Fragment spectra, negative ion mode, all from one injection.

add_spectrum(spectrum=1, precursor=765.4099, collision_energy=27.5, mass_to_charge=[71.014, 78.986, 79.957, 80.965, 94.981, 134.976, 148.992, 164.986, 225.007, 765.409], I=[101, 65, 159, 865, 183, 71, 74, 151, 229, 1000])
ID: Peaks explained: 225.007 C6H9O7S-, 94.981 CH3O3S-, 80.965 HO3S-. Tentative composition C37H65O14S-.

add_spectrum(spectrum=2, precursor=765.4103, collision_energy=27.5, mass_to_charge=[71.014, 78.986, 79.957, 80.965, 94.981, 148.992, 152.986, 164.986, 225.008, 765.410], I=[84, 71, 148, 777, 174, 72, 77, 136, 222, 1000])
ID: Main product ions: 225.008 C6H9O7S-, 164.986 C4H5O5S-, 152.986 C3H5O5S-, 94.981 CH3O3S-, 80.965 HO3S-, 71.014 C3H3O2-. Tentative composition C37H65O14S-.

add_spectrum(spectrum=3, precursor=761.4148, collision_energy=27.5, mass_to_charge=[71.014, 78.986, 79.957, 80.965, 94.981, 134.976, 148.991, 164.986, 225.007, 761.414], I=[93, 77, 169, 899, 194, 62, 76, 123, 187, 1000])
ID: Assigned ions: 225.007 C6H9O7S-, 164.986 C4H5O5S-, 94.981 CH3O3S-, 80.965 HO3S-. A weak lead: SQDG 29:3;O, C38H66O13S, [M-H]-.

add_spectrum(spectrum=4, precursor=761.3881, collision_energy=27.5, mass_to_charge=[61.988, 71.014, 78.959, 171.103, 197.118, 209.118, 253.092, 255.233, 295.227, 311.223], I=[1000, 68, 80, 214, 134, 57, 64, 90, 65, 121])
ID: By mass alone: 171.103 C9H15O3-, 71.014 C3H3O2-. No formula scored well. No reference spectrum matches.

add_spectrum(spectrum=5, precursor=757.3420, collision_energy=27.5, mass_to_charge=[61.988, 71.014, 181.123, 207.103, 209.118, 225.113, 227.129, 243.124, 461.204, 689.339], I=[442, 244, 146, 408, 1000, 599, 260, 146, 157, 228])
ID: Fragments: 225.113 C12H17O4-, 209.118 C12H17O3-. Tentative composition C34H58ClO16-.

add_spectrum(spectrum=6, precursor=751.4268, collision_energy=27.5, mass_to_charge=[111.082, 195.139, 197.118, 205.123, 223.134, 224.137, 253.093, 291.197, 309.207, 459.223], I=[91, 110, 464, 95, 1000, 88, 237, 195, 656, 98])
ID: Tentative formulas, best first: C40H63O13- (score 0.80, explains 92%). If C40H63O13-: fragments: 309.207 C18H29O4-, 291.197 C18H27O3-, 253.093 C9H17O8-, 223.134 C13H19O3-, 197.118 C11H17O3-, 195.139 C12H19O2-. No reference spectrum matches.

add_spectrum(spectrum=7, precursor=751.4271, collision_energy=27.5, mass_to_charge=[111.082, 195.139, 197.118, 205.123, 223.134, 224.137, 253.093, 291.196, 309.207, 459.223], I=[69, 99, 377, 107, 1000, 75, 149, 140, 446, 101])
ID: Tentative formulas, best first: C40H63O13- (score 0.86, explains 92%). If C40H63O13-: fragments: 309.207 C18H29O4-, 291.196 C18H27O3-, 253.093 C9H17O8-, 223.134 C13H19O3-, 205.123 C13H17O2-, 197.118 C11H17O3-. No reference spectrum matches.

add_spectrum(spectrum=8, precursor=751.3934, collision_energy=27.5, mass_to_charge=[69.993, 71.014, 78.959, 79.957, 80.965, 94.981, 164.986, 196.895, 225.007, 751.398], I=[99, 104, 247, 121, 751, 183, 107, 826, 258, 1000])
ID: By mass alone: 71.014 C3H3O2-. No formula scored well. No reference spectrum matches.

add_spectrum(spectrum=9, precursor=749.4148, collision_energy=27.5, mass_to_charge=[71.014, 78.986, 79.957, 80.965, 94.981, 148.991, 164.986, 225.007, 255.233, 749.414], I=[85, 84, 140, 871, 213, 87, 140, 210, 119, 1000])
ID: A weak lead: SQDG 28:2;O, C37H66O13S, [M-H]-.

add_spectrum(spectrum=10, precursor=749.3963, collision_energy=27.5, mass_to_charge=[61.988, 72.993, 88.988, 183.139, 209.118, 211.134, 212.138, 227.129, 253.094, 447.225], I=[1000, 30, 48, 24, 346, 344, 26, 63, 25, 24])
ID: Main product ions: 227.129 C12H19O4-, 211.134 C12H19O3-, 209.118 C12H17O3-, 88.988 C2HO4-. Tentative composition C36H61O16-. Much of the strong signal is not assigned to this ion.

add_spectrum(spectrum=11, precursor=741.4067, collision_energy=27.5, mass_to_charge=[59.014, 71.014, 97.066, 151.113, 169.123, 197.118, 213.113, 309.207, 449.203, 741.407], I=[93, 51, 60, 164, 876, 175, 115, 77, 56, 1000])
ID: Assigned ions: 197.118 C11H17O3-, 169.123 C10H17O2-. C38H61O14-; most likely C38H62O14 as [M-H]-. No structure assigned.

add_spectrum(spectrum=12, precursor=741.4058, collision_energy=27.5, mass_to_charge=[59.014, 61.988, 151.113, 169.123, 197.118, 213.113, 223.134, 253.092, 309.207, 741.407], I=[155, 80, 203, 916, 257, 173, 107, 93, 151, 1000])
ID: C38H61O14-; most likely C38H62O14 as [M-H]-. No structure assigned.

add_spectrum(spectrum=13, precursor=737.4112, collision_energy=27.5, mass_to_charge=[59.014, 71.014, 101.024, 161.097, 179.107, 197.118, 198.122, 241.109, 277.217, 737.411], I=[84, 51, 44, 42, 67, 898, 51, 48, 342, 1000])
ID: Fragments: 277.217 C18H29O2-, 197.118 C11H17O3-, 59.014 C2H3O2-. C39H61O13-; most likely C39H62O13 as [M-H]-. No structure assigned.

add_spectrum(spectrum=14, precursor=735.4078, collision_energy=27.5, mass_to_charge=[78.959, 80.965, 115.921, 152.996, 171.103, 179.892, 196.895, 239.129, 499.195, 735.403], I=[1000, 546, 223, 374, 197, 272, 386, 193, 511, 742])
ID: By mass alone: 171.103 C9H15O3-. No formula scored well. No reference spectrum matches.

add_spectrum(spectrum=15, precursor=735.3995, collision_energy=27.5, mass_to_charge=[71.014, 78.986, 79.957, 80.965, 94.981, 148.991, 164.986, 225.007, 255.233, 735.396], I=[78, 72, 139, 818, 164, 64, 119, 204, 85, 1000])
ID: C36H63O13S-; most likely C36H64O13S as [M-H]-. No structure assigned. Class: Glycerolipids.

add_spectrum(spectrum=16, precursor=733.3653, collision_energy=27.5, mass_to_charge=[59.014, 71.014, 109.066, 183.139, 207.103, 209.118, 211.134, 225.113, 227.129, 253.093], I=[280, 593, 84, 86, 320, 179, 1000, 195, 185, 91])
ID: By mass alone: 109.066 C7H9O-, 71.014 C3H3O2-, 59.014 C2H3O2-. No formula scored well. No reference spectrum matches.

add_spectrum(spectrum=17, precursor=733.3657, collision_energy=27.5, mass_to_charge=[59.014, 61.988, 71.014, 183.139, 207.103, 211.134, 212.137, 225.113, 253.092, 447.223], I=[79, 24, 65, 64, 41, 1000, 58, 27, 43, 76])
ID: By mass alone: 71.014 C3H3O2-, 59.014 C2H3O2-. No formula scored well. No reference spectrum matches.

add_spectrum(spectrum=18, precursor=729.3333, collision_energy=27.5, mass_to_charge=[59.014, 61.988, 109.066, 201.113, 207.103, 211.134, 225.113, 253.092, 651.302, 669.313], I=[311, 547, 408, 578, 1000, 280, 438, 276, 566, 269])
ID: Losses from the precursor: C2H4O2 to 669.313. Fragments: 207.103 C12H15O3-, 201.113 C10H17O4-. Tentative composition C35H53O16-.

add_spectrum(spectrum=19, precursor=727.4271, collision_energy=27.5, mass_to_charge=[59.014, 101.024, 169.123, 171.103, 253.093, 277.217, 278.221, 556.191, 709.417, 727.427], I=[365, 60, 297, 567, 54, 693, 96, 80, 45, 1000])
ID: Assigned ions: 277.217 C18H29O2-, 171.103 C9H15O3-, 169.123 C10H17O2-, 59.014 C2H3O2-. C38H63O13-; most likely C38H64O13 as [M-H]-. No structure assigned.

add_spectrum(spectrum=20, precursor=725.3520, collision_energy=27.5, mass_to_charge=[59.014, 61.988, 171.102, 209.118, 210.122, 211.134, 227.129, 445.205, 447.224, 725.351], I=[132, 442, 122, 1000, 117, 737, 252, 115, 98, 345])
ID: Assigned ions: 211.134 C12H19O3-, 209.118 C12H17O3-. Tentative composition C34H58ClO14-.

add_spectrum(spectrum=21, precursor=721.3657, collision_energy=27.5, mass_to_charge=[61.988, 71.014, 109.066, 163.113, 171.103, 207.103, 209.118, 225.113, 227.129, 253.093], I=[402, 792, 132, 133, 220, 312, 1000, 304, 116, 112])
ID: By mass alone: 171.103 C9H15O3-, 163.113 C11H15O-, 109.066 C7H9O-, 71.014 C3H3O2-. No formula scored well. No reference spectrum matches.

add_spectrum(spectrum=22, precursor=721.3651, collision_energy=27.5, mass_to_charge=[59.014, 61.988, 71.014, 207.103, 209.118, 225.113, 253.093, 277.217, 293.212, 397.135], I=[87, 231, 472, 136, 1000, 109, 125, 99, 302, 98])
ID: By mass alone: 71.014 C3H3O2-, 59.014 C2H3O2-. No formula scored well. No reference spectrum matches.

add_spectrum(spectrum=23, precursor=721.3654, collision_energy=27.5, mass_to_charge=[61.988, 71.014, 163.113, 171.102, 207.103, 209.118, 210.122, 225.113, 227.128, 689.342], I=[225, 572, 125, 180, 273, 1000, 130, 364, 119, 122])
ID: By mass alone: 71.014 C3H3O2-. No formula scored well. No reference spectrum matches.

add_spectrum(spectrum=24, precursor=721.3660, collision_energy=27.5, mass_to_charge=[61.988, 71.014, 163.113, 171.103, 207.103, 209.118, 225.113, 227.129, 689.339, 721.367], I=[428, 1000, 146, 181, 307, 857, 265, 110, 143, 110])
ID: Losses from the precursor: CH4O to 689.339. By mass alone: 171.103 C9H15O3-, 163.113 C11H15O-, 71.014 C3H3O2-. No formula scored well. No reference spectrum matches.

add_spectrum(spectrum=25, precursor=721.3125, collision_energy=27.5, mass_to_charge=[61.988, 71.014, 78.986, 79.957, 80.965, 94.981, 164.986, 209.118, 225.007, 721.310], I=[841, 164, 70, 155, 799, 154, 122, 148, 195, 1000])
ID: By mass alone: 71.014 C3H3O2-. Tentative formulas, best first: C38H49N4O6S2- (score 0.11, explains 100%). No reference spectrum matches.

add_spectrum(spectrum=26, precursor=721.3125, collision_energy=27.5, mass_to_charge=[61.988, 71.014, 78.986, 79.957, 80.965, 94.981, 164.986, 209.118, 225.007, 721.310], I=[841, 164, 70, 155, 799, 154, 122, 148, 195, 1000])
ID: By mass alone: 71.014 C3H3O2-. Tentative formulas, best first: C38H49N4O6S2- (score 0.11, explains 100%). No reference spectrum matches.

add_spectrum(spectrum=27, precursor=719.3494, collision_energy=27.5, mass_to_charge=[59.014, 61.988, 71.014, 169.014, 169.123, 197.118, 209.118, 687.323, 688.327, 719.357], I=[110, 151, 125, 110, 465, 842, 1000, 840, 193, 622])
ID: Losses from the precursor: CH4O to 687.323. By mass alone: 169.123 C10H17O2-, 71.014 C3H3O2-, 59.014 C2H3O2-. No formula scored well. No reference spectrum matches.

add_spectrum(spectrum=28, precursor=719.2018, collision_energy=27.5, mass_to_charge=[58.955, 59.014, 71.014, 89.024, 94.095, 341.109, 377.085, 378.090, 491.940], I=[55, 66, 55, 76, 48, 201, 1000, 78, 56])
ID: By mass alone: 89.024 C3H5O3-, 71.014 C3H3O2-, 59.014 C2H3O2-. No formula scored well. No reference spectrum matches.

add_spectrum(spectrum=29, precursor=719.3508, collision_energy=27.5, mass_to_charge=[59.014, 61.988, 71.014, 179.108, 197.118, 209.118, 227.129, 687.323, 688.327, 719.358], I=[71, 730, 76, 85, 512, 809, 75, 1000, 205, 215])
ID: Peaks explained: 687.323 C33H51O15-, 209.118 C12H17O3-, 197.118 C11H17O3-, 179.108 C11H15O2-. Tentative composition C34H55O16-.

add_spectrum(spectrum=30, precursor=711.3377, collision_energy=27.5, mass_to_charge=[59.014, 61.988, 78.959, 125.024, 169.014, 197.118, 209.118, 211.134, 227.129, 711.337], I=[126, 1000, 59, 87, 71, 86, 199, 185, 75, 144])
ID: By mass alone: 125.024 C6H5O3-, 59.014 C2H3O2-. No formula scored well. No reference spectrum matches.

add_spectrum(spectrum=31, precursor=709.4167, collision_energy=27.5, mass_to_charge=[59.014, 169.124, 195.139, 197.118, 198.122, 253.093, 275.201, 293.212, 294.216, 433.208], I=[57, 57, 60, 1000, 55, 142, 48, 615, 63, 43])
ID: Main product ions: 293.212 C18H29O3-, 197.118 C11H17O3-. Tentative composition C38H61O12-.

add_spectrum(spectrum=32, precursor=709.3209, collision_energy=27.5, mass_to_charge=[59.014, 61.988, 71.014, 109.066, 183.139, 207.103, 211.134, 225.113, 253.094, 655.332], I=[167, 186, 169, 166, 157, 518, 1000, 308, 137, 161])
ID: Fragments: 225.113 C12H17O4-, 211.134 C12H19O3-, 207.103 C12H15O3-. Tentative composition C33H54ClO14-.

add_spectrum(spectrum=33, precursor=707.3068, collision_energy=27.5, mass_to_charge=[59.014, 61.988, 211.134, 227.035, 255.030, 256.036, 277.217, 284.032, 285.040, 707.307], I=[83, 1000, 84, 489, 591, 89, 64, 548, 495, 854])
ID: Main product ions: 285.040 C15H9O6-, 227.035 C13H7O4-, 211.134 C12H19O3-. Tentative composition C39H47O12-.

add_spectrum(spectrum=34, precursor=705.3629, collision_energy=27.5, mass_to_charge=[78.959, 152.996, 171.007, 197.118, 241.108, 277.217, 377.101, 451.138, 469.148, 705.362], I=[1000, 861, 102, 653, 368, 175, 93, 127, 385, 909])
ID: Peaks explained: 469.148 C18H30O12P-, 277.217 C18H29O2-, 241.108 C12H17O5-, 197.118 C11H17O3-, 152.996 C3H6O5P-, 78.959 O3P-. Tentative composition C34H58O13P-.

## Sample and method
Study organism: Toxicodendron succedaneum
Instrument: Q Exactive
Title: Reference metabolome of Toxicodendron succedaneum, several tissues, redundant spectra removed
